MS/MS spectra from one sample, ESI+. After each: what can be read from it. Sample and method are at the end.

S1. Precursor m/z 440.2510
above 70% of base peak:
129.1019 [C6H13N2O+] 142.1239 [C8H16NO+] 213.1234 [C10H17N2O3+] 215.1386 [C10H19N2O3+]
30-70%:
84.0819 [C5H10N+] 86.0971 [C5H12N+] 141.1026 [C7H13N2O+] 155.0827 [C7H11N2O2+] 155.1186 [C8H15N2O+] 183.1153 [C14H15+] 183.1505 [C10H19N2O+] 186.0551 [C11H8NO2+] 200.1406 [C9H18N3O2+] 244.1299 [C10H18N3O4+]
ID: C20H34N5O6+; most likely C20H33N5O6 as [M+H]+. No structure assigned. A better scan would help confirm this. (p = 0.71). It comes off at 3.1 min.

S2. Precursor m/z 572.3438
above 70% of base peak:
473.2768 [C25H37N4O5+]
30-70%:
169.1339 [C9H17N2O+] 197.1286 [C10H17N2O2+] 217.1341 [C13H17N2O+] 376.2226
10-30%:
120.0812 [C8H10N+] 126.0548 [C6H8NO2+] 245.1285 [C14H17N2O2+] 263.1386 [C14H19N2O3+] 279.1698 360.1906 474.2786 572.3444 [C30H46N5O6+ precursor]
below 10%:
195.1135 [C10H15N2O2+]
ID: Tentatively CC(C)CC(NC(=O)C(Cc1ccccc1)NC(=O)C1CCCN1C(=O)C1CCCN1C(=O)C(N)C(C)C)C(=O)O or a related isomer (C30H45N5O6, [M+H]+). (p = 0.55). It comes off at 3.9 min.
Chance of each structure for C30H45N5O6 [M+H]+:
- CC(C)CC(NC(=O)C(Cc1ccccc1)NC(=O)C1CCCN1C(=O)C1CCCN1C(=O)C(N)C(C)C)C(=O)O 0.55
- CCC(C)C(NC(=O)C(Cc1ccccc1)NC(=O)C1CCCN1C(=O)C1CCCN1C(=O)C(N)C(C)C)C(=O)O (in silico) 0.05
- none of these 0.40

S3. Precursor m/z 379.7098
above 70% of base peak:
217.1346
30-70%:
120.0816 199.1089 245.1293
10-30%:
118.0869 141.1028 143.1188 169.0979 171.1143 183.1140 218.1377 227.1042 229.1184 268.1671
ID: Low-mass fragments fit 118.0869 C5H12NO2+. It comes off at 3.7 min.

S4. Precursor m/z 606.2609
above 70% of base peak:
203.1028 [C8H15N2O4+] 244.1291 [C10H18N3O4+] 245.0767 [C9H13N2O6+]
30-70%:
197.1285 [C10H17N2O2+] 217.0822 [C8H13N2O5+] 231.0973 [C9H15N2O5+] 243.1335 [C11H19N2O4+] 346.1234
10-30%:
136.0759 [C8H10NO+] 140.0705 [C7H10NO2+] 147.0761 [C5H11N2O3+] 245.1301 328.1144 475.1658
ID: C24H40N5O13+; most likely C24H39N5O13 as [M+H]+. No structure assigned. (p = 0.81). It comes off at 2.2 min.

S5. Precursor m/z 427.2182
above 70% of base peak:
215.1391 [C10H19N2O3+]
30-70%:
197.1278 [C10H17N2O2+]
10-30%:
86.0965 [C5H12N+] 110.0706 [C5H8N3+] 130.0492 [C5H8NO3+] 140.0713 [C7H10NO2+] 147.0755 [C5H11N2O3+] 155.1179 [C8H15N2O+] 169.1333 [C9H17N2O+] 183.1495 [C10H19N2O+] 211.1423 216.1421 243.1340 [C11H19N2O4+] 244.1292 [C10H18N3O4+]
ID: C19H31N4O7+; most likely C19H30N4O7 as [M+H]+. No structure assigned. (p = 0.75). It comes off at 2.4 min.

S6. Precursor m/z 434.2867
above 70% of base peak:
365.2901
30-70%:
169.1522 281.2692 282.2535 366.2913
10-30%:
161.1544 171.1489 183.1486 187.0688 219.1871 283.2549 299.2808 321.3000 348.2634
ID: Low-mass fragments fit 161.1544 C9H21O2+. It comes off at 4.9 min.

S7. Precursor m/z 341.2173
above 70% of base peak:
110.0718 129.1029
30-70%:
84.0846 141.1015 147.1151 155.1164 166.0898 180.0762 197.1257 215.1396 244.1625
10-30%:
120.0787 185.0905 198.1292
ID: Formula candidates: C16H29N4O4+, score 0.09. It comes off at 2.1 min.

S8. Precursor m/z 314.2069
above 70% of base peak:
155.1181 [C8H15N2O+]
30-70%:
201.1234 [C9H17N2O3+]
10-30%:
98.0966 [C6H12N+] 112.1124 [C7H14N+] 141.1382 [C8H17N2+] 156.1199 169.1333 [C9H17N2O+]
below 10%:
86.0967 [C5H12N+] 129.1030 [C6H13N2O+] 197.1290 [C10H17N2O2+] 202.1251
ID: C15H28N3O4+; most likely C15H27N3O4 as [M+H]+. No structure assigned. (p = 0.71). It comes off at 2.5 min.

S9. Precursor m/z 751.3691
above 70% of base peak:
263.1404 489.2365 751.3685 [C38H51N6O10+ precursor]
30-70%:
169.1343 [C9H17N2O+] 197.1294 [C10H17N2O2+] 233.1299 [C13H17N2O2+] 261.1245 326.1722
10-30%:
136.0764 [C8H10NO+] 166.0869 [C9H12NO2+] 360.1929 461.2415 490.2394 588.3033
ID: [M+H]+ of C38H50N6O10; probably CC(C)C(NC(=O)C1CCCN1C(=O)C(N)Cc1ccc(O)cc1)C(=O)NC(CCC(=O)O)C(=O)N1CCCC1C(=O)NC(Cc1ccccc1)C(=O)O or a near isomer. Likely class: Carboxylic acids and derivatives. (p = 0.77). It comes off at 3.6 min.
Chance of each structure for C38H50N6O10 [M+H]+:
- CC(C)C(NC(=O)C1CCCN1C(=O)C(N)Cc1ccc(O)cc1)C(=O)NC(CCC(=O)O)C(=O)N1CCCC1C(=O)NC(Cc1ccccc1)C(=O)O 0.77
- none of these 0.23

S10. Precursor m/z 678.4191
above 70% of base peak:
244.1302
30-70%:
211.1813 [C12H23N2O+] 239.1761 [C13H23N2O2+]
10-30%:
147.0774 [C5H11N2O3+] 169.1341 [C9H17N2O+] 240.1789 245.1320 336.2288 427.2555 435.2977 440.2502
below 10%:
112.1125 [C7H14N+] 173.0926 [C7H13N2O3+] 197.1285 [C10H17N2O2+]
ID: Tentative composition C33H56N7O8+. (p = 0.56). It comes off at 3.6 min.

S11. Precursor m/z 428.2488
above 70% of base peak:
197.1285 [C10H17N2O2+] 215.1387 [C10H19N2O3+]
30-70%:
147.0766 [C5H11N2O3+] 155.1178 [C8H15N2O+] 169.1333 [C9H17N2O+] 244.1291 [C10H18N3O4+]
10-30%:
86.0965 [C5H12N+] 110.0707 [C5H8N3+] 129.1021 [C6H13N2O+] 130.0490 [C5H8NO3+] 141.1383 [C8H17N2+] 157.1349 [C8H17N2O+] 183.1132 [C9H15N2O2+] 183.1495 [C10H19N2O+]
ID: C19H34N5O6+; most likely C19H33N5O6 as [M+H]+. No structure assigned. A better scan would help confirm this. (p = 0.75). It comes off at 2.3 min.

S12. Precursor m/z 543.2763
above 70% of base peak:
226.1181 [C10H16N3O3+] 373.1700
30-70%:
244.1286 [C10H18N3O4+] 258.1079 [C10H16N3O5+] 332.1428
10-30%:
115.0864 [C5H11N2O+] 143.1174 [C7H15N2O+] 198.1231 [C9H16N3O2+] 213.0867 241.0833 259.0930 276.1186 [C10H18N3O6+] 356.1451 374.1744
ID: C23H39N6O9+; most likely C23H38N6O9 as [M+H]+. No structure assigned. (p = 0.89). It comes off at 2.1 min.

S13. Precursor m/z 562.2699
above 70% of base peak:
217.1182 [C9H17N2O4+]
30-70%:
173.1279 [C8H17N2O2+] 197.1288 [C10H17N2O2+] 203.1022 [C8H15N2O4+] 215.1382 [C10H19N2O3+] 231.0984 [C9H15N2O5+] 249.0716
10-30%:
187.1440 [C9H19N2O2+] 201.1229 [C9H17N2O3+] 215.1016 [C9H15N2O4+] 243.1328 296.1953 348.1386 562.2747 [C23H40N5O11+ precursor]
ID: C23H40N5O11+; most likely C23H39N5O11 as [M+H]+. No structure assigned. A better scan would help confirm this. (p = 0.93). It comes off at 2.1 min.

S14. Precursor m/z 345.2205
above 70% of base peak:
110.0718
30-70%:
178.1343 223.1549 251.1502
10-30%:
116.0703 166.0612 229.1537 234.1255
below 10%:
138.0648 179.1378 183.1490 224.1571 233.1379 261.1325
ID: Probably not a sample metabolite as such: magnesium adduct ion, MgC13H34N2O5Na+. (p = 0.51). It comes off at 3.9 min.

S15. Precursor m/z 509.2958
above 70% of base peak:
281.1483
30-70%:
116.0709 [C5H10NO2+] 229.1550 [C11H21N2O3+] 256.2379 [C14H30N3O+] 326.2088
10-30%:
129.1050 156.1009 [C8H14NO2+] 169.1335 [C9H17N2O+] 183.1485 [C10H19N2O+] 211.1442 [C11H19N2O2+] 215.1389 [C10H19N2O3+] 226.1491 252.1482 [C16H18N3+] 282.1513
ID: C25H41N4O7+; most likely C25H40N4O7 as [M+H]+. No structure assigned. A better scan would help confirm this. (p = 0.86). It comes off at 4.7 min.

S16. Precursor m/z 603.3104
above 70% of base peak:
244.1289 [C10H18N3O4+]
10-30%:
147.0763 [C5H11N2O3+] 169.1330 [C9H17N2O+] 197.1276 [C10H17N2O2+] 203.1011 227.1007 245.1309 603.3121 [C29H43N6O8+ precursor]
below 10%:
136.0755 [C8H10NO+] 233.1271 243.1311 [C6H19N4O6+] 245.0761 261.1244 [C14H17N2O3+] 360.1924
ID: Tentatively CC(C)C(N)C(=O)N1CCCC1C(=O)NC(Cc1ccc(O)cc1)C(=O)N1CCCC1C(=O)NC(CCC(N)=O)C(=O)O or a related isomer (C29H42N6O8, [M+H]+). Likely class: Polypeptides. A better scan would help confirm this. (p = 0.67). It comes off at 2.1 min.
Chance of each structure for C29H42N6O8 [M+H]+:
- CC(C)C(N)C(=O)N1CCCC1C(=O)NC(Cc1ccc(O)cc1)C(=O)N1CCCC1C(=O)NC(CCC(N)=O)C(=O)O 0.67
- none of these 0.33

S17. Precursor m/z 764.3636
above 70% of base peak:
764.3632 [C35H54N7O10S+ precursor]
30-70%:
217.1322 244.1653 [C11H22N3O3+] 277.0850 488.2850 700.3631
10-30%:
196.0604 215.1393 [C10H19N2O3+] 226.1554 [C11H20N3O2+] 245.1696 259.0767 489.2851 701.3663
below 10%:
521.2031
ID: C35H54N7O10S+; most likely C35H53N7O10S as [M+H]+. No structure assigned. (p = 0.89). It comes off at 2.2 min.
Chance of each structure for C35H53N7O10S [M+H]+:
- CS(=O)CCC(NC(=O)C(N)CCC(=O)O)C(=O)N1CCCC1C(=O)NC(Cc1ccccc1)C(=O)N1CCCC1C(=O)NC(CCCCN)C(=O)O (in silico) 0.23
- none of these 0.77

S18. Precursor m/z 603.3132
above 70% of base peak:
244.1298 [C10H18N3O4+]
10-30%:
136.0759 [C8H10NO+] 147.0766 [C5H11N2O3+] 169.1337 [C9H17N2O+] 197.1286 [C10H17N2O2+] 245.1323 603.3135 [C29H43N6O8+ precursor]
below 10%:
227.1029 233.1290 [C13H17N2O2+] 261.1227 360.1916 407.1924 504.2437 [C24H34N5O7+]
ID: [M+H]+ of C29H42N6O8; probably CC(C)C(N)C(=O)N1CCCC1C(=O)NC(Cc1ccc(O)cc1)C(=O)N1CCCC1C(=O)NC(CCC(N)=O)C(=O)O or a near isomer. (p = 0.78). It comes off at 2.5 min.
Chance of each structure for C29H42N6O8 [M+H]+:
- CC(C)C(N)C(=O)N1CCCC1C(=O)NC(Cc1ccc(O)cc1)C(=O)N1CCCC1C(=O)NC(CCC(N)=O)C(=O)O 0.78
- none of these 0.22

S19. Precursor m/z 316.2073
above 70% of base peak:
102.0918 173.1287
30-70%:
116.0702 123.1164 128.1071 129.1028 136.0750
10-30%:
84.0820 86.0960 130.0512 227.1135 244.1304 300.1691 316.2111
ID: Low-mass fragments fit 116.0702 C5H10NO2+, 86.0960 C5H12N+, 84.0820 C5H10N+. It comes off at 2.2 min.

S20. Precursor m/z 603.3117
above 70% of base peak:
244.1295 [C10H18N3O4+]
10-30%:
136.0759 [C8H10NO+] 147.0768 [C5H11N2O3+] 169.1329 [C9H17N2O+] 197.1282 [C10H17N2O2+] 245.1313 603.3124 [C29H43N6O8+ precursor]
below 10%:
198.1293 227.1031 233.1281 [C13H17N2O2+] 261.1222 326.1702 360.1902 407.1919
ID: [M+H]+ of C29H42N6O8; probably CC(C)C(N)C(=O)N1CCCC1C(=O)NC(Cc1ccc(O)cc1)C(=O)N1CCCC1C(=O)NC(CCC(N)=O)C(=O)O or a near isomer. Likely class: Polypeptides. (p = 0.76). It comes off at 2.3 min.
Chance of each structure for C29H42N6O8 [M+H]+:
- CC(C)C(N)C(=O)N1CCCC1C(=O)NC(Cc1ccc(O)cc1)C(=O)N1CCCC1C(=O)NC(CCC(N)=O)C(=O)O 0.76
- none of these 0.24

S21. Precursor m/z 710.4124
above 70% of base peak:
215.1404 [C10H19N2O3+]
30-70%:
272.1620 280.1670 710.4115 [C33H56N7O10+ precursor]
10-30%:
155.0826 [C7H11N2O2+] 169.1346 [C9H17N2O+] 199.1090 [C9H15N2O3+] 308.1622 326.1731 385.2469 393.2514 439.2576 478.2680 496.2779
ID: Tentatively CC(C)CC(NC(=O)C(NC(=O)C1CCCN1C(=O)C(N)CCC(=O)O)C(C)C)C(=O)NCC(=O)N1CCCC1C(=O)NC(C(=O)O)C(C)C or a related isomer (C33H55N7O10, [M+H]+). Likely class: Polypeptides. (p = 0.65). It comes off at 3.4 min.
Chance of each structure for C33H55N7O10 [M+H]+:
- CC(C)CC(NC(=O)C(NC(=O)C1CCCN1C(=O)C(N)CCC(=O)O)C(C)C)C(=O)NCC(=O)N1CCCC1C(=O)NC(C(=O)O)C(C)C 0.65
- none of these 0.35

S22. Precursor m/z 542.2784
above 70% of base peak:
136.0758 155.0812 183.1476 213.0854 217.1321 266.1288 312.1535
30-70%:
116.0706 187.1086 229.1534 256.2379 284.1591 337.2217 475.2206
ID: Formula candidates: C31H41KN3O3+, score 0.65. The first would be C31H41N3O3 as [M+K]+. Under C31H41KN3O3+: fragments: 475.2206 C30H32KN2O+, 337.2217 C17H34KN2O2+, 284.1591 C13H27KNO3+, 256.2379 C14H30N3O+, 229.1534 C11H21N2O3+, 217.1321 C13H17N2O+, 187.1086 C8H15N2O3+, 183.1476 C10H19N2O+, 155.0812 C7H11N2O2+, 136.0758 C8H10NO+, 116.0706 C5H10NO2+. It comes off at 4.7 min.

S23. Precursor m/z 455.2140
above 70% of base peak:
215.1393 [C10H19N2O3+]
10-30%:
129.1015 [C6H13N2O+] 147.0767 [C5H11N2O3+] 167.0825 [C8H11N2O2+] 169.1344 [C9H17N2O+] 181.0969 [C9H13N2O2+] 181.1329 [C10H17N2O+] 183.1141 [C9H15N2O2+] 183.1489 [C10H19N2O+] 209.1279 [C11H17N2O2+] 211.1444 [C11H19N2O2+] 227.1029 [C10H15N2O4+] 229.1539 [C11H21N2O3+] 244.1295 [C10H18N3O4+]
ID: C20H31N4O8+; most likely C20H30N4O8 as [M+H]+. No structure assigned. A better scan would help confirm this. (p = 0.86). It comes off at 2.3 min.
Chance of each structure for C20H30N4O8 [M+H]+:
- CC(C)C(NC(=O)C1CCCN1C(=O)C(CCC(=O)O)NC(=O)C1CCC(=O)N1)C(=O)O (in silico) 0.13
- none of these 0.87

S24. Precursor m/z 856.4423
above 70% of base peak:
643.3317
30-70%:
284.1254 397.2096
10-30%:
186.1240 [C8H16N3O2+] 229.1550 [C11H21N2O3+] 369.2141 496.2772 610.3200 644.3344 856.4435 [C37H62N9O14+ precursor]
below 10%:
155.0824 [C7H11N2O2+] 285.1270 398.2115 468.2810
ID: C37H62N9O14+; most likely C37H61N9O14 as [M+H]+. No structure assigned. Likely class: Carboxylic acids and derivatives. (p = 0.85). It comes off at 3.1 min.
Chance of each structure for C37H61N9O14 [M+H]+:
- CCC(C)C(NC(=O)C(CCC(=O)O)NC(=O)CNC(=O)C1CCCN1C(=O)C(NC(=O)C(N)CC(N)=O)C(C)C)C(=O)NC(C(=O)NC(CCC(=O)O)C(=O)O)C(C)C (in silico) 0.07
- CC(C)CC(NC(=O)C(CCC(=O)O)NC(=O)CNC(=O)C1CCCN1C(=O)C(NC(=O)C(N)CC(N)=O)C(C)C)C(=O)NC(C(=O)NC(CCC(=O)O)C(=O)O)C(C)C (in silico) 0.04
- none of these 0.89

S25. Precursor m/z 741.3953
above 70% of base peak:
230.1144 741.3955 [C36H53N8O9+ precursor]
30-70%:
244.1295 484.2945 512.2896
10-30%:
155.0816 [C7H11N2O2+] 183.1498 [C10H19N2O+] 229.1555 [C11H21N2O3+] 245.1286 302.1509 326.2091 337.2246 365.2196 415.2212
ID: Tentatively CCC(C)C(NC(=O)C1CCCN1C(=O)CNC(=O)C1CCCN1C(=O)C(N)Cc1ccccc1)C(=O)N1CCCC1C(=O)NC(CC(N)=O)C(=O)O or a related isomer (C36H52N8O9, [M+H]+). (p = 0.52). It comes off at 3.4 min.
Chance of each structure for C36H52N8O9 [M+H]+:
- CCC(C)C(NC(=O)C1CCCN1C(=O)CNC(=O)C1CCCN1C(=O)C(N)Cc1ccccc1)C(=O)N1CCCC1C(=O)NC(CC(N)=O)C(=O)O 0.52
- CC(C)CC(NC(=O)C1CCCN1C(=O)CNC(=O)C1CCCN1C(=O)C(N)Cc1ccccc1)C(=O)N1CCCC1C(=O)NC(CC(N)=O)C(=O)O (in silico) 0.03
- none of these 0.45

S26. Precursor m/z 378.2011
above 70% of base peak:
279.1324 [C14H19N2O4+]
30-70%:
136.0757 [C8H10NO+]
10-30%:
110.0694 116.0701 [C5H10NO2+] 129.1019 [C6H13N2O+] 197.1272 [C10H17N2O2+] 199.1073 [C9H15N2O3+] 233.1275 [C13H17N2O2+] 234.1305 280.1376
below 10%:
119.0516 120.0806 [C8H10N+] 130.0858 [C6H12NO2+] 244.1638 [C11H22N3O3+]
ID: Tentatively Val-Pro-Tyr, CC(C)C(N)C(=O)N1CCCC1C(=O)NC(Cc1ccc(O)cc1)C(=O)O or a related isomer (C19H27N3O5, [M+H]+). (p = 0.50). It comes off at 2.1 min.
Chance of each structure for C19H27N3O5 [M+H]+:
- Val-Pro-Tyr, CC(C)C(N)C(=O)N1CCCC1C(=O)NC(Cc1ccc(O)cc1)C(=O)O 0.50
- none of these 0.50

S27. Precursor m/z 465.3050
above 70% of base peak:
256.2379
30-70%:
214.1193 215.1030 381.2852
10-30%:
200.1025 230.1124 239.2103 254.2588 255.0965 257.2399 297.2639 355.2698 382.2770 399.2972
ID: No annotation. It comes off at 4.5 min.

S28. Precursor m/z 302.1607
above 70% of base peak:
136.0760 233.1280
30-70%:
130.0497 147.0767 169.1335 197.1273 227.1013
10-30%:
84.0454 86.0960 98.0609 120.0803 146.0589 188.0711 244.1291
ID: Low-mass fragments fit 86.0960 C5H12N+, 84.0454 C4H6NO+. It comes off at 2.6 min.

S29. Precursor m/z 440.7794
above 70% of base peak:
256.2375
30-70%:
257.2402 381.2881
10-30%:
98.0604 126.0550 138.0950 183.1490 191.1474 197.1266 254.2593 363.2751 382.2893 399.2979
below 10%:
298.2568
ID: Unassigned. It comes off at 4.7 min.

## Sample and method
Source given for the study: environmental samples
MS platform: maXis
Study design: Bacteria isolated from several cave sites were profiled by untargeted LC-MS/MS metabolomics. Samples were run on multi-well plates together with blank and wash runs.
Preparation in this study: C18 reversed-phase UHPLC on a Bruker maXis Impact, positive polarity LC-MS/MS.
Material: bacterial isolate
Setting: cave
Data set: Cave Bacteria Metabolic Profiling
MassIVE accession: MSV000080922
